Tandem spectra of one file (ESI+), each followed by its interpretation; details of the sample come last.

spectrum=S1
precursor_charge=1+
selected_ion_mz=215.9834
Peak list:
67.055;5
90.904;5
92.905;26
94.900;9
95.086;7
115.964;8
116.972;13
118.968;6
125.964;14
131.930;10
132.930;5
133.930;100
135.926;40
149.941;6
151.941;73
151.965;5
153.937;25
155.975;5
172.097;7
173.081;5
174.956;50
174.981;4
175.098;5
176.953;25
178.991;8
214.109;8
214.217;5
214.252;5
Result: Likely inorganic or metal-containing ion. Confidence 0.80. Eluted at 5.7 min.

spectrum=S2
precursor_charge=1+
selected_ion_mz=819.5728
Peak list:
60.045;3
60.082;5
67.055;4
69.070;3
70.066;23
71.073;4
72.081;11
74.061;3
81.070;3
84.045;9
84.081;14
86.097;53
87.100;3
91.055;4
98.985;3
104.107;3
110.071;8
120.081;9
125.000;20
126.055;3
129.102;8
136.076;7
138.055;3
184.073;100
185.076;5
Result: Small ions: 120.081 C8H10N+, 110.071 C5H8N3+, 86.097 C5H12N+, 84.081 C5H10N+, 84.045 C4H6NO+, 72.081 C4H10N+, 70.066 C4H8N+, 60.082 C3H10N+. Commonly read as 70.066 (proline immonium), though other structures fit. Eluted at 5.7 min.

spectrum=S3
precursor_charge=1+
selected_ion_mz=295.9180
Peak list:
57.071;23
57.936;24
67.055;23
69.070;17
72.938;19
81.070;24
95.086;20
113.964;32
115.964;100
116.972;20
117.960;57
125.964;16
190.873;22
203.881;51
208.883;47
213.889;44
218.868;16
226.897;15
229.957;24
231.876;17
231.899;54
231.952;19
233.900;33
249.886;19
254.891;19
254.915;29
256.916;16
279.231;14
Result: Likely inorganic or metal-containing ion. Confidence 0.80. Eluted at 5.7 min.

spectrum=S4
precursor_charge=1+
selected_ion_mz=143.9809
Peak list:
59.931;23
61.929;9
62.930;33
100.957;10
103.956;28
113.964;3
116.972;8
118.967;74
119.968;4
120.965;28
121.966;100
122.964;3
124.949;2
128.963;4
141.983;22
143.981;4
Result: Likely inorganic or metal-containing ion. Confidence 0.80. Eluted at 5.8 min.

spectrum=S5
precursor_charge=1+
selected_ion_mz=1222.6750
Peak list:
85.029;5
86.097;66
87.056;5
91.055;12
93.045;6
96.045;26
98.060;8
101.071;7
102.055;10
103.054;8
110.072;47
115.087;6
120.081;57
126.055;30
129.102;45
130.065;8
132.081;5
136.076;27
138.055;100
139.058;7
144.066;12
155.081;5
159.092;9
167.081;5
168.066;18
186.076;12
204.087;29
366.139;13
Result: Small ions: 159.092 C10H11N2+, 144.066 C6H10NO3+, 136.076 C8H10NO+, 132.081 C9H10N+, 130.065 C9H8N+, 120.081 C8H10N+, 115.087 C5H11N2O+, 110.072 C5H8N3+, 103.054 C8H7+, 102.055 C4H8NO2+, 101.071 C4H9N2O+, 98.060 C5H8NO+, 96.045 C5H6NO+, 93.045 C5H5N2+, 91.055 C7H7+, 86.097 C5H12N+, 85.029 C4H5O2+. Commonly read as 136.076 (tyrosine immonium), 120.081 (phenylalanine immonium), 110.072 (histidine immonium), though other structures fit. Eluted at 5.8 min.

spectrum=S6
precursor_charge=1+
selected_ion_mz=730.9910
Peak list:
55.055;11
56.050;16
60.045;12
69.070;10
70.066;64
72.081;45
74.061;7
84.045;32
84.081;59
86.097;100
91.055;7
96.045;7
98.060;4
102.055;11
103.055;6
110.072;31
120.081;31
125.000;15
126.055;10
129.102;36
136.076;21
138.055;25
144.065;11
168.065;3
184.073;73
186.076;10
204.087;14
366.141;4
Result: Small ions: 144.065 C6H10NO3+, 136.076 C8H10NO+, 120.081 C8H10N+, 110.072 C5H8N3+, 103.055 C8H7+, 102.055 C4H8NO2+, 96.045 C5H6NO+, 91.055 C7H7+, 86.097 C5H12N+, 84.081 C5H10N+, 84.045 C4H6NO+, 74.061 C3H8NO+, 72.081 C4H10N+, 70.066 C4H8N+, 69.070 C5H9+, 60.045 C2H6NO+, 56.050 C3H6N+, 55.055 C4H7+. Commonly read as 136.076 (tyrosine immonium), 120.081 (phenylalanine immonium), 110.072 (histidine immonium), though other structures fit. Eluted at 5.8 min.

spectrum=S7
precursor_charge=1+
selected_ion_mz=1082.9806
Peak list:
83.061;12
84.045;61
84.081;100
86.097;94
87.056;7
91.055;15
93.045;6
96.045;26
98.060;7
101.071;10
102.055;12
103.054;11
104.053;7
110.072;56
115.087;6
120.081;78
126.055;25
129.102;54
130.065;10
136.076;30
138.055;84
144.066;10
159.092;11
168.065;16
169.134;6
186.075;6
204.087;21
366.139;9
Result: Small ions: 159.092 C10H11N2+, 144.066 C6H10NO3+, 130.065 C9H8N+, 120.081 C8H10N+, 115.087 C5H11N2O+, 110.072 C5H8N3+, 103.054 C8H7+, 102.055 C4H8NO2+, 101.071 C4H9N2O+, 98.060 C5H8NO+, 96.045 C5H6NO+, 93.045 C5H5N2+, 91.055 C7H7+, 87.056 C3H7N2O+, 86.097 C5H12N+, 84.081 C5H10N+, 84.045 C4H6NO+, 83.061 C4H7N2+. Commonly read as 120.081 (phenylalanine immonium), 110.072 (histidine immonium), 86.097 (leucine or isoleucine immonium), though other structures fit. Eluted at 5.9 min.

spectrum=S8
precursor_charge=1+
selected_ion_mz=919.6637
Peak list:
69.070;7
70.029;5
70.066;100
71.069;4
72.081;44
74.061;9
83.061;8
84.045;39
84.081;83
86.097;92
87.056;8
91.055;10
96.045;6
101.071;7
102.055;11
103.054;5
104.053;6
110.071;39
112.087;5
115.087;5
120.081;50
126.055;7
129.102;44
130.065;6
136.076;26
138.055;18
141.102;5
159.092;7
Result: Small ions: 159.092 C10H11N2+, 130.065 C9H8N+, 120.081 C8H10N+, 115.087 C5H11N2O+, 112.087 C5H10N3+, 110.071 C5H8N3+, 102.055 C4H8NO2+, 101.071 C4H9N2O+, 96.045 C5H6NO+, 91.055 C7H7+, 87.056 C3H7N2O+, 86.097 C5H12N+, 84.081 C5H10N+, 84.045 C4H6NO+, 83.061 C4H7N2+, 74.061 C3H8NO+, 72.081 C4H10N+, 70.066 C4H8N+, 70.029 C3H4NO+, 69.070 C5H9+. Commonly read as 120.081 (phenylalanine immonium), 110.071 (histidine immonium), 86.097 (leucine or isoleucine immonium), though other structures fit. Eluted at 5.9 min.

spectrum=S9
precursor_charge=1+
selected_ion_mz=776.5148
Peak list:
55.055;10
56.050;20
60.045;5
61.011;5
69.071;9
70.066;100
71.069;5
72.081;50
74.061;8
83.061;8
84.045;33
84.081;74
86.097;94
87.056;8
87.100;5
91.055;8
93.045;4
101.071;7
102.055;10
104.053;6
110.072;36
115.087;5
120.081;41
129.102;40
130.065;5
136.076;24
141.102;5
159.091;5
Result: Small ions: 136.076 C8H10NO+, 120.081 C8H10N+, 110.072 C5H8N3+, 102.055 C4H8NO2+, 101.071 C4H9N2O+, 91.055 C7H7+, 87.056 C3H7N2O+, 86.097 C5H12N+, 84.081 C5H10N+, 84.045 C4H6NO+, 83.061 C4H7N2+, 74.061 C3H8NO+, 72.081 C4H10N+, 70.066 C4H8N+, 69.071 C5H9+, 60.045 C2H6NO+, 56.050 C3H6N+, 55.055 C4H7+. Commonly read as 136.076 (tyrosine immonium), 120.081 (phenylalanine immonium), 110.072 (histidine immonium), though other structures fit. Eluted at 5.9 min.

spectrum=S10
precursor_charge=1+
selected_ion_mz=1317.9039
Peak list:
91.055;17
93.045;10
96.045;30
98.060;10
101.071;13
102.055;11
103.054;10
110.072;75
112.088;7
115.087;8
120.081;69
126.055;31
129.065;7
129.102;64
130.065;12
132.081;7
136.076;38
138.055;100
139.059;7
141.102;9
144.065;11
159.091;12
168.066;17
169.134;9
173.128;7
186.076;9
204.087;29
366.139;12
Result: Small ions: 169.134 C9H17N2O+, 159.091 C10H11N2+, 144.065 C6H10NO3+, 132.081 C9H10N+, 130.065 C9H8N+, 126.055 C6H8NO2+, 120.081 C8H10N+, 115.087 C5H11N2O+, 110.072 C5H8N3+, 103.054 C8H7+, 102.055 C4H8NO2+, 101.071 C4H9N2O+, 98.060 C5H8NO+, 96.045 C5H6NO+, 93.045 C5H5N2+, 91.055 C7H7+. Commonly read as 120.081 (phenylalanine immonium), 110.072 (histidine immonium), 91.055 (benzyl or tropylium), though other structures fit. Eluted at 5.9 min.

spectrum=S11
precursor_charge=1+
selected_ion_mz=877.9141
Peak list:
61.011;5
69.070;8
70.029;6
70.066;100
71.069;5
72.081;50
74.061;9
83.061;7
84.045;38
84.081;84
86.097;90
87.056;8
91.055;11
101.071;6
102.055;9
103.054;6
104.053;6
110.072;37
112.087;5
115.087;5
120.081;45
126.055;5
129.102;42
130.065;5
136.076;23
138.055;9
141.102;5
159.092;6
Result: Small ions: 159.092 C10H11N2+, 130.065 C9H8N+, 120.081 C8H10N+, 115.087 C5H11N2O+, 110.072 C5H8N3+, 103.054 C8H7+, 102.055 C4H8NO2+, 101.071 C4H9N2O+, 91.055 C7H7+, 87.056 C3H7N2O+, 86.097 C5H12N+, 84.081 C5H10N+, 84.045 C4H6NO+, 83.061 C4H7N2+, 74.061 C3H8NO+, 72.081 C4H10N+, 70.066 C4H8N+, 70.029 C3H4NO+, 69.070 C5H9+. Commonly read as 120.081 (phenylalanine immonium), 110.072 (histidine immonium), 86.097 (leucine or isoleucine immonium), though other structures fit. Eluted at 5.9 min.

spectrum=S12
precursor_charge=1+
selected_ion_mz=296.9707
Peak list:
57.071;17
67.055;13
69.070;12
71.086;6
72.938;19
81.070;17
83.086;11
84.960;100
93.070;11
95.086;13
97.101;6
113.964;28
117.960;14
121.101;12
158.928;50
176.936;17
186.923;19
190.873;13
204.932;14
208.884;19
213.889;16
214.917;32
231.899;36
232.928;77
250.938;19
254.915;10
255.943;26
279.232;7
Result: Likely inorganic or metal-containing ion. Confidence 0.80. Eluted at 6.0 min.

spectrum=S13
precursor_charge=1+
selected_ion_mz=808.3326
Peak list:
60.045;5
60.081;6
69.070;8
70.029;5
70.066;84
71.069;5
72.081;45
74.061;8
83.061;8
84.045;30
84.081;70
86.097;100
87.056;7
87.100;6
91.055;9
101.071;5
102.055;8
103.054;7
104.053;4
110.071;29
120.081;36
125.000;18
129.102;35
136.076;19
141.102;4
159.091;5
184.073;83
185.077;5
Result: Small ions: 159.091 C10H11N2+, 136.076 C8H10NO+, 120.081 C8H10N+, 110.071 C5H8N3+, 103.054 C8H7+, 102.055 C4H8NO2+, 91.055 C7H7+, 87.056 C3H7N2O+, 86.097 C5H12N+, 84.081 C5H10N+, 84.045 C4H6NO+, 83.061 C4H7N2+, 74.061 C3H8NO+, 72.081 C4H10N+, 70.066 C4H8N+, 70.029 C3H4NO+, 69.070 C5H9+, 60.081 C3H10N+, 60.045 C2H6NO+. Commonly read as 136.076 (tyrosine immonium), 120.081 (phenylalanine immonium), 110.071 (histidine immonium), though other structures fit. Eluted at 6.0 min.

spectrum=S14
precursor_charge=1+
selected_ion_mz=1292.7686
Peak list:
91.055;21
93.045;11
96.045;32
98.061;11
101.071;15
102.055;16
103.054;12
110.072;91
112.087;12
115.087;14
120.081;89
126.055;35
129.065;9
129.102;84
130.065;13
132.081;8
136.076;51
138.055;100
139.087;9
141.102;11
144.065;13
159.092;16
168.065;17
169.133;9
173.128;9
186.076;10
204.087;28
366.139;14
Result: Small ions: 159.092 C10H11N2+, 144.065 C6H10NO3+, 139.087 C7H11N2O+, 132.081 C9H10N+, 130.065 C9H8N+, 120.081 C8H10N+, 115.087 C5H11N2O+, 112.087 C5H10N3+, 110.072 C5H8N3+, 103.054 C8H7+, 102.055 C4H8NO2+, 101.071 C4H9N2O+, 98.061 C5H8NO+, 96.045 C5H6NO+, 93.045 C5H5N2+, 91.055 C7H7+. Commonly read as 159.092 (tryptophan immonium), 120.081 (phenylalanine immonium), 110.072 (histidine immonium), though other structures fit. Eluted at 6.0 min.

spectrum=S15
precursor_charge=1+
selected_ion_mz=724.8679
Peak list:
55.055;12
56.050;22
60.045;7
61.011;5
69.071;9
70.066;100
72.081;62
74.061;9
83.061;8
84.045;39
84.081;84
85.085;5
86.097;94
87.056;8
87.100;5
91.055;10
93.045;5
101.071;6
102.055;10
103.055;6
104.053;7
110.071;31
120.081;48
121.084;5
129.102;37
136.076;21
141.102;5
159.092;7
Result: Small ions: 159.092 C10H11N2+, 120.081 C8H10N+, 110.071 C5H8N3+, 103.055 C8H7+, 102.055 C4H8NO2+, 101.071 C4H9N2O+, 91.055 C7H7+, 87.056 C3H7N2O+, 86.097 C5H12N+, 84.081 C5H10N+, 84.045 C4H6NO+, 83.061 C4H7N2+, 74.061 C3H8NO+, 72.081 C4H10N+, 70.066 C4H8N+, 69.071 C5H9+, 60.045 C2H6NO+, 56.050 C3H6N+, 55.055 C4H7+. Commonly read as 120.081 (phenylalanine immonium), 110.071 (histidine immonium), 86.097 (leucine or isoleucine immonium), though other structures fit. Eluted at 6.0 min.

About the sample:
Acquired on: Q Exactive
Preparation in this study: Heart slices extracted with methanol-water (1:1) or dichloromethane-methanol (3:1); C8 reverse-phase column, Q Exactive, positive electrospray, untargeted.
Method: C8 column, positive mode, Q Exactive
Run type: pooled QC
Dataset: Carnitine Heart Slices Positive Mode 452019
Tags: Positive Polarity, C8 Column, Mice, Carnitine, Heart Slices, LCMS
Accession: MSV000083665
